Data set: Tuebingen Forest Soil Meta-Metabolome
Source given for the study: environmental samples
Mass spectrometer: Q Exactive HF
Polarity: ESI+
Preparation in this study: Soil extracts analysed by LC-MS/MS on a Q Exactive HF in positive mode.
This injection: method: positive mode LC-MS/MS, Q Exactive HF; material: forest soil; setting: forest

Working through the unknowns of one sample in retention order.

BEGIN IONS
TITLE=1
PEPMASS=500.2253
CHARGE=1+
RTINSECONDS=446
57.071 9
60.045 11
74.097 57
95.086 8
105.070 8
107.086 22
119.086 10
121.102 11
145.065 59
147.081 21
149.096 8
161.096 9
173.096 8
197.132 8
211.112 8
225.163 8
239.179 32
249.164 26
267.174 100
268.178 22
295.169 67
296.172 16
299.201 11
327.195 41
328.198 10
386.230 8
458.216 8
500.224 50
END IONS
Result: Fragments with one fitting formula: 173.096 C12H13O+, 145.065 C10H9O+, 119.086 C9H11+, 107.086 C8H11+, 105.070 C8H9+, 95.086 C7H11+, 74.097 C4H12N+. No confident formula. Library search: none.

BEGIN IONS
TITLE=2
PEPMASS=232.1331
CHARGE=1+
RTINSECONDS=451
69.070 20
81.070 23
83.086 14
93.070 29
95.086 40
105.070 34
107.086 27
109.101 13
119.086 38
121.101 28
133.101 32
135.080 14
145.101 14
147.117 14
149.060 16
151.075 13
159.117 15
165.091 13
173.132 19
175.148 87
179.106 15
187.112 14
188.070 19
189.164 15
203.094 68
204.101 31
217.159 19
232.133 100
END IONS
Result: The ion is C14H18NO2+.
Peak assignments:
  69.070 C5H9+
  81.070 C6H9+
  83.086 C6H11+
  93.070 C7H9+
  95.086 C7H11+
  105.070 C8H9+
  107.086 C8H11+
  109.101 C8H13+
  119.086 C9H11+
  135.080 C9H11O+
  149.060 C9H9O2+
  151.075 C9H11O2+
  165.091 C10H13O2+
  173.132 C13H17+
  179.106 C11H15O2+
  187.112 C13H15O+
  188.070 C11H10NO2+
  203.094 C12H13NO2+•
  232.133 C14H18NO2+ (precursor)

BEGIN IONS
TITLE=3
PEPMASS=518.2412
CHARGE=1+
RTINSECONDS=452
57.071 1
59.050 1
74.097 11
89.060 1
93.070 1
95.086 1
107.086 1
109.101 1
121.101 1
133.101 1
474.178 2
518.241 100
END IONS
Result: Fragments with one fitting formula: 109.101 C8H13+, 107.086 C8H11+, 95.086 C7H11+, 89.060 C4H9O2+, 74.097 C4H12N+. No confident formula. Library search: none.

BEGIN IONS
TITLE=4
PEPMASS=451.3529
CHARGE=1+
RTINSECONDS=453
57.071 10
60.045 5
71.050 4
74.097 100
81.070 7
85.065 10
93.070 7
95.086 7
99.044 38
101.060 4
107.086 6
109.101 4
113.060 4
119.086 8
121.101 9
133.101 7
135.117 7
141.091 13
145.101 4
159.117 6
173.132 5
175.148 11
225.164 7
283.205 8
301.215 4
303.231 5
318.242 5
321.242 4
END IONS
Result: Tentative composition C26H47N2O4+. Another ion of the same compound would help confirm this.
Peak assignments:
  57.071 C4H9+
  60.045 C2H6NO+
  71.050 C4H7O+
  74.097 C4H12N+
  81.070 C6H9+
  85.065 C5H9O+
  93.070 C7H9+
  95.086 C7H11+
  99.044 C5H7O2+
  101.060 C5H9O2+
  107.086 C8H11+
  113.060 C6H9O2+
  119.086 C9H11+
  135.117 C10H15+
  141.091 C8H13O2+
  173.132 C13H17+
  175.148 C13H19+
  225.164 C17H21+

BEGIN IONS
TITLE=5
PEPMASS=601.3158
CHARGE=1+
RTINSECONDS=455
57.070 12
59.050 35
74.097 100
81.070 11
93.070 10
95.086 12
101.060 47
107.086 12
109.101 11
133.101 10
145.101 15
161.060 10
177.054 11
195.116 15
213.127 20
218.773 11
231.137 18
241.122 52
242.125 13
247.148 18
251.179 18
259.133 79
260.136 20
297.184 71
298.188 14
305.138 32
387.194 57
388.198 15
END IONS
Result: Fragments with one fitting formula: 109.101 C8H13+, 107.086 C8H11+, 101.060 C5H9O2+, 95.086 C7H11+, 93.070 C7H9+, 81.070 C6H9+, 74.097 C4H12N+. No confident formula. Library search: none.

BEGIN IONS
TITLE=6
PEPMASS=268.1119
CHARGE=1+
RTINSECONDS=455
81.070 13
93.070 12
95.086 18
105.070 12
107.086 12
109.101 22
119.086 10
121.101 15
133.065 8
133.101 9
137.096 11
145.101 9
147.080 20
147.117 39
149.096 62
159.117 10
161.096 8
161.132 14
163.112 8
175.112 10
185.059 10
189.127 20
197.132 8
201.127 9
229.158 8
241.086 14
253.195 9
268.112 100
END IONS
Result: Fragments with one fitting formula: 163.112 C11H15O+, 149.096 C10H13O+, 137.096 C9H13O+, 119.086 C9H11+, 109.101 C8H13+, 107.086 C8H11+, 105.070 C8H9+, 95.086 C7H11+, 93.070 C7H9+, 81.070 C6H9+. No confident formula. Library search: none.

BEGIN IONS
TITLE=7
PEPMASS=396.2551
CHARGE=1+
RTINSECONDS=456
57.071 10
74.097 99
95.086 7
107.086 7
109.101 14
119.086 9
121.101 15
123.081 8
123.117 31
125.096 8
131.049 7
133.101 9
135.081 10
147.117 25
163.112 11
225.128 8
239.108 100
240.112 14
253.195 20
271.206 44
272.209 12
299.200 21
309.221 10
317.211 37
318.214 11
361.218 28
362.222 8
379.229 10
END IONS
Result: Precursor loses H2O + NH3 to 361.218. Fragments with one fitting formula: 163.112 C11H15O+, 135.081 C9H11O+, 125.096 C8H13O+, 123.117 C9H15+, 123.081 C8H11O+, 119.086 C9H11+, 109.101 C8H13+, 107.086 C8H11+, 95.086 C7H11+, 74.097 C4H12N+. No confident formula. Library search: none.

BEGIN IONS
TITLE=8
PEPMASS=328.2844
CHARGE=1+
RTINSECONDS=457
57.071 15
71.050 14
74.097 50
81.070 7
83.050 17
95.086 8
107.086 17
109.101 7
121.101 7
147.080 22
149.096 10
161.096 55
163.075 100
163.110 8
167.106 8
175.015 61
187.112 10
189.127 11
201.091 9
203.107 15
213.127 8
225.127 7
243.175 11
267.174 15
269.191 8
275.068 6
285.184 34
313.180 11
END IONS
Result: The ion is C19H38NO3+.
